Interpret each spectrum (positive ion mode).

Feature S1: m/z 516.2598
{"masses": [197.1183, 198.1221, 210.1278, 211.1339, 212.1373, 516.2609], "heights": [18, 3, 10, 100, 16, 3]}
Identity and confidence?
Ion formula probably C28H38NO8+. A better scan would help confirm this. RT 4.3 min.

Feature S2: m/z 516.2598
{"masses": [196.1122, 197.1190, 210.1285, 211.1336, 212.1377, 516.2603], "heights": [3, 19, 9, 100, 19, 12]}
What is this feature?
Ion formula probably C28H38NO8+. A better scan would help confirm this. RT 4.3 min.

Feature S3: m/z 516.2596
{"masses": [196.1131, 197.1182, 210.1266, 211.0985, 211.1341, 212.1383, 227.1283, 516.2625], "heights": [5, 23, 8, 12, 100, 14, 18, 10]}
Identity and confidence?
Ion formula probably C28H38NO8+. A better scan would help confirm this. RT 4.4 min.

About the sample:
Organism: Mus musculus
Acquired on: impact
Sample metadata: material: caecum tissue; method: C18 RP-UHPLC, Bruker Maxis Impact, positive ESI; extract: methanol-water (1:1); health: healthy
Study: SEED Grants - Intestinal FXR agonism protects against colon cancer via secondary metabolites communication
